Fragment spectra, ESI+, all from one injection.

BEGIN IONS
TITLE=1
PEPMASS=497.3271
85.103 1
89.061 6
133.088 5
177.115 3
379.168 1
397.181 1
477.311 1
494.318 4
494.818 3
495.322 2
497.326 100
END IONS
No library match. No formula scored well. Low-mass fragments fit 89.061 C4H9O2+, 85.103 C6H13+. Retention time: 419 s.

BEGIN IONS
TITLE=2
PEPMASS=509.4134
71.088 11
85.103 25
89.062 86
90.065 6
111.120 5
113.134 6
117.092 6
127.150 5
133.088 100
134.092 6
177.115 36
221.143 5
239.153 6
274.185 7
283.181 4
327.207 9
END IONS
Likely formula C27H56O8 ([M+H]+, ion C27H57O8+). A better scan would help confirm this. Confidence 0.83. Retention time: 434 s.
Chance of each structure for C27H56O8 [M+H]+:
  CCCCCCCCCCCCCOCCOCCOCCOCCOCCOCCOCCO 0.14
  CCCCCCCCCCCC(C)OCCOCCOCCOCCOCCOCCOCCO (in silico) 0.06
  CC(C)CCCCCCCCCCOCCOCCOCCOCCOCCOCCOCCO 0.03
  none of these 0.77

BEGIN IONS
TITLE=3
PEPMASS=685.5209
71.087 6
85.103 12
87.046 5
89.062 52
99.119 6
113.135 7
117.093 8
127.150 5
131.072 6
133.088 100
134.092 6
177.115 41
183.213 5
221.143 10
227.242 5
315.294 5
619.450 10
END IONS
Tentatively CCCCCCCCCCCCCOCCOCCOCCOCCOCCOCCOCCOCCOCCOCCOCCO or a related isomer (C35H72O12, [M+H]+). Confidence 0.50. Retention time: 430 s.
Chance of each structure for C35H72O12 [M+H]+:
  CCCCCCCCCCCCCOCCOCCOCCOCCOCCOCCOCCOCCOCCOCCOCCO 0.42
  CC(C)CCCCCCCCCCOCCOCCOCCOCCOCCOCCOCCOCCOCCOCCOCCO 0.05
  none of these 0.53

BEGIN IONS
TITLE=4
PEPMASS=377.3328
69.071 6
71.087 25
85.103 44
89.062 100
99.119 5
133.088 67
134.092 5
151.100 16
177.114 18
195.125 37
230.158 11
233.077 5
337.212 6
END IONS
Best ion formula, uncertain: C21H45O5+. A better scan would help confirm this. Confidence 0.74. Retention time: 435 s.
Chance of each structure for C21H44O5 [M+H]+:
  2-[2-[2-(2-tridecoxyethoxy)ethoxy]ethoxy]ethanol, CCCCCCCCCCCCCOCCOCCOCCOCCO 0.28
  none of these 0.72

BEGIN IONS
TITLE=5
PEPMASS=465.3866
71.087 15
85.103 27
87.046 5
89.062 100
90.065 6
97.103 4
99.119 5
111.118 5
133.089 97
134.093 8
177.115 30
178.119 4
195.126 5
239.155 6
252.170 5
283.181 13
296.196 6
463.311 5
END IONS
Likely formula C25H52O7 ([M+H]+, ion C25H53O7+). A better scan would help confirm this. Confidence 0.87. Retention time: 434 s.
Chance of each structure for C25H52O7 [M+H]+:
  CCCCCCCCCCCCCOCCOCCOCCOCCOCCOCCO 0.27
  CC(C)CCCCCCCCCCOCCOCCOCCOCCOCCOCCO 0.04
  none of these 0.69

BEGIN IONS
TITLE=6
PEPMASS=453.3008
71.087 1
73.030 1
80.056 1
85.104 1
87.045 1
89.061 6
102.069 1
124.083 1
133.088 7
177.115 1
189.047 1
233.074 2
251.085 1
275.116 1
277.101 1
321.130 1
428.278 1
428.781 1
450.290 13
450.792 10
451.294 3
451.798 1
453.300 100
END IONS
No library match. No formula scored well. Low-mass fragments fit 89.061 C4H9O2+, 87.045 C4H7O2+, 73.030 C3H5O2+, 71.087 C5H11+. Retention time: 424 s.

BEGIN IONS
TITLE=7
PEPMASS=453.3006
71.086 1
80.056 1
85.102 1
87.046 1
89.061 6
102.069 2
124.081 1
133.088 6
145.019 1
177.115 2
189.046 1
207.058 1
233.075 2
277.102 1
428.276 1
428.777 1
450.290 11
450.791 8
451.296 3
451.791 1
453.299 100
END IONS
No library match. No formula scored well. Low-mass fragments fit 89.061 C4H9O2+, 87.046 C4H7O2+, 85.102 C6H13+, 71.086 C5H11+. Retention time: 422 s.

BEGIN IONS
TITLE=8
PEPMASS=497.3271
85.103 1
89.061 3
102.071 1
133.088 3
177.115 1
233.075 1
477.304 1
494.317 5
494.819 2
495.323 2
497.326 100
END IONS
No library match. No formula scored well. Low-mass fragments fit 89.061 C4H9O2+, 85.103 C6H13+. Retention time: 420 s.

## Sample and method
Sample origin: Homo sapiens
Acquired on: maXis
Study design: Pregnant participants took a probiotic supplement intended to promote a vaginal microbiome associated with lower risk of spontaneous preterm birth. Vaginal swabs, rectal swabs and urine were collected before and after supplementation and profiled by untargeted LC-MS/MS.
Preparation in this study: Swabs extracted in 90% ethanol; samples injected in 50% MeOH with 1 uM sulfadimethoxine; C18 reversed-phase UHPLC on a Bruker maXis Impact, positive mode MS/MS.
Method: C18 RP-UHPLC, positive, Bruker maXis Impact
Material: rectal swab
Treatment: before probiotic supplement
Clinical group: pregnant
Title: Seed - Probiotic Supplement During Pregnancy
